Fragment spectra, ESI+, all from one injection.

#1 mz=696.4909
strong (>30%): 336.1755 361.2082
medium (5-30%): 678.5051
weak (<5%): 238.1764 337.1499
Composition C39H71NO7P+; not identified further. A better scan would help confirm this. tR 51.0 min.

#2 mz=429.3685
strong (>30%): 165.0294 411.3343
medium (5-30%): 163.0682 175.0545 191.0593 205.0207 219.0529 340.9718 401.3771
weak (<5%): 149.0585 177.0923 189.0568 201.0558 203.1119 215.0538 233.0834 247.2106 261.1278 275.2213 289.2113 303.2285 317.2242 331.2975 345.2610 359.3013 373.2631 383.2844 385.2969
Composition C29H49O2+; not identified further. A better scan would help confirm this. Some main peaks are unassigned, so the spectrum may be mixed. tR 48.2 min.

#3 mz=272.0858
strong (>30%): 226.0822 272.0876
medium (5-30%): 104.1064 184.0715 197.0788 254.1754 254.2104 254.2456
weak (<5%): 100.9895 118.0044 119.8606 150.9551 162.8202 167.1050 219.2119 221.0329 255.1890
Mass differences fit CH2O2 to 226.0822. No confident formula. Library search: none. tR 47.1 min.

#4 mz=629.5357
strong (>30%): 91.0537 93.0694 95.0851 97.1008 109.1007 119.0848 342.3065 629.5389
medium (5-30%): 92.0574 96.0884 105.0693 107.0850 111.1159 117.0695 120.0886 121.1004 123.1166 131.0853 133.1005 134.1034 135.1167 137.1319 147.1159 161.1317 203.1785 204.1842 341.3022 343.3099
Fragments with one fitting formula: 161.1317 C12H17+, 147.1159 C11H15+, 137.1319 C10H17+, 135.1167 C10H15+, 133.1005 C10H13+, 131.0853 C10H11+, 123.1166 C9H15+, 121.1004 C9H13+, 119.0848 C9H11+, 117.0695 C9H9+, 111.1159 C8H15+, 109.1007 C8H13+, 107.0850 C8H11+, 105.0693 C8H9+, 97.1008 C7H13+, 95.0851 C7H11+, 93.0694 C7H9+, 91.0537 C7H7+. Often a marker: 91.0537 (benzyl or tropylium); isomers are possible. No confident formula. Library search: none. tR 49.2 min.

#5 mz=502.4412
strong (>30%): 264.2665 [C18H34N+]
medium (5-30%): 184.0718 256.2619 [C16H34NO+] 280.2612
weak (<5%): 93.0691 95.0849 109.0999 121.1001 135.1158 149.1323 443.2489
Best ion formula, uncertain: C29H60NO5+. Estimated probability 0.54. tR 50.6 min.

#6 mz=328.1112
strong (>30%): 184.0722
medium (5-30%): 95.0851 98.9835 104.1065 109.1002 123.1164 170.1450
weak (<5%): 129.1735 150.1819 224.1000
Fragments with one fitting formula: 123.1164 C9H15+, 109.1002 C8H13+, 104.1065 C5H14NO+, 95.0851 C7H11+. Often a marker: 104.1065 (choline); isomers are possible. Tentative formulas, best first: C11H23NO8P+ (77% of fragment height). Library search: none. tR 47.1 min.

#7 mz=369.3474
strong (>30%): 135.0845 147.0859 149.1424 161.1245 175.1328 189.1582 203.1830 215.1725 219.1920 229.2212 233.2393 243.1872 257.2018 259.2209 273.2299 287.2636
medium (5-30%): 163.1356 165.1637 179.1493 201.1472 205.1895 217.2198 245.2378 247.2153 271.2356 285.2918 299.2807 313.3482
Composition C27H45+; not identified further. A better scan would help confirm this. Some main peaks are unassigned, so the spectrum may be mixed. tR 50.3 min.

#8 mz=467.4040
strong (>30%): 95.0850 [C7H11+] 109.1005 [C8H13+] 467.4060 [C29H55O4+ precursor]
medium (5-30%): 97.1006 [C7H13+] 111.1162 [C8H15+] 123.1161 [C9H15+] 183.1729 [C12H23O+] 184.0718 211.2039 [C14H27O+]
weak (<5%): 137.1315 [C10H17+] 151.1476 165.1623 [C12H21+] 185.0751 193.1938 [C14H25+]
Best ion formula, uncertain: C29H55O4+. tR 50.3 min.

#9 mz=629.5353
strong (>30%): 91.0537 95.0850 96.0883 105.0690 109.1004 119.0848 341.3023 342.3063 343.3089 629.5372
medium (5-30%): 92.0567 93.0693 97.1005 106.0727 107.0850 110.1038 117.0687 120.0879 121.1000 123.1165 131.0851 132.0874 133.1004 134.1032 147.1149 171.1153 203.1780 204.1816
Fragments with one fitting formula: 171.1153 C13H15+, 133.1004 C10H13+, 131.0851 C10H11+, 123.1165 C9H15+, 121.1000 C9H13+, 119.0848 C9H11+, 117.0687 C9H9+, 109.1004 C8H13+, 107.0850 C8H11+, 105.0690 C8H9+, 97.1005 C7H13+, 95.0850 C7H11+, 93.0693 C7H9+, 91.0537 C7H7+. Often a marker: 91.0537 (benzyl or tropylium); isomers are possible. No confident formula. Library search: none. tR 47.9 min.

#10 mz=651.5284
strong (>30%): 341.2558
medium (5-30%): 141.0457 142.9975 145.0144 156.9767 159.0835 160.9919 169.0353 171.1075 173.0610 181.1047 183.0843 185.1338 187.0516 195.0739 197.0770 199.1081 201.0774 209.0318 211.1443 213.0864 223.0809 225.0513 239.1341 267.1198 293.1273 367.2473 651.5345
Composition C43H71O4+; not identified further. A better scan would help confirm this. Some main peaks are unassigned, so the spectrum may be mixed. tR 48.3 min.

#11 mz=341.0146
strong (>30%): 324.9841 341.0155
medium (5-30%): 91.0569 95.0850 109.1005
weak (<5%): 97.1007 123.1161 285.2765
Fragments with one fitting formula: 109.1005 C8H13+, 95.0850 C7H11+. Tentative formulas, best first: C10H13O11S+ (81% of fragment height). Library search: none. tR 49.0 min.

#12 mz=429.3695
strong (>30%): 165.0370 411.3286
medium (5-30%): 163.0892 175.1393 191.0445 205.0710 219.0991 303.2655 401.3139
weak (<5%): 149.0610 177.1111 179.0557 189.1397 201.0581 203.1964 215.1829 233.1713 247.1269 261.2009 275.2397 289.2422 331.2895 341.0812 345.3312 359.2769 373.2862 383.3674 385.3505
Composition C29H49O2+; not identified further. A better scan would help confirm this. Some main peaks are unassigned, so the spectrum may be mixed. tR 50.6 min.

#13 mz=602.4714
strong (>30%): 257.2090 [C15H29O3+]
medium (5-30%): 91.0536 [C7H7+] 93.0690 [C7H9+] 95.0849 [C7H11+] 109.1005 [C8H13+] 119.0848 [C9H11+] 121.1001 [C9H13+] 133.0997 [C10H13+] 145.1006 [C11H13+] 171.1158 [C13H15+] 183.1730 [C12H23O+] 201.1824 385.2713 [C25H37O3+]
weak (<5%): 107.0849 117.0690 123.1163 131.0848 [C10H11+] 147.1160 [C11H15+] 157.1000 159.1149 [C12H15+] 161.1312 169.1008 184.0723 187.1479 227.1794 257.8508 311.2338 434.2737
Best ion formula, uncertain: C37H64NO5+. tR 50.9 min.

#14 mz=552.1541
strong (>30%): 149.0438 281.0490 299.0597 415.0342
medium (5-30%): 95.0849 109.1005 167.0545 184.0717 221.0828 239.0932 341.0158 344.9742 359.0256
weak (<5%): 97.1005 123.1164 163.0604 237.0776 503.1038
Fragments with one fitting formula: 109.1005 C8H13+, 95.0849 C7H11+. No confident formula. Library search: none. tR 47.9 min.

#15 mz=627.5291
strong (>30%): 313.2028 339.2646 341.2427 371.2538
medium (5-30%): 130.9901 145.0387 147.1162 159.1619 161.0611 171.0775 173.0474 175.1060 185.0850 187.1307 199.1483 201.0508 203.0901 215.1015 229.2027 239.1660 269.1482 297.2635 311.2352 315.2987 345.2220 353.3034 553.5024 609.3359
Composition C41H71O4+; not identified further. A better scan would help confirm this. Some main peaks are unassigned, so the spectrum may be mixed. tR 47.5 min.

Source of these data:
Organism: Mus musculus
Study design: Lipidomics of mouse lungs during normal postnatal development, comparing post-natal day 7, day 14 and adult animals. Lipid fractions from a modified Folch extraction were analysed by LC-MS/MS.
Sample: method: LC-MS/MS lipidomics, HSS T3 column, Velos Orbitrap, positive mode; strain: C57BL/6J; material: lung
Dataset: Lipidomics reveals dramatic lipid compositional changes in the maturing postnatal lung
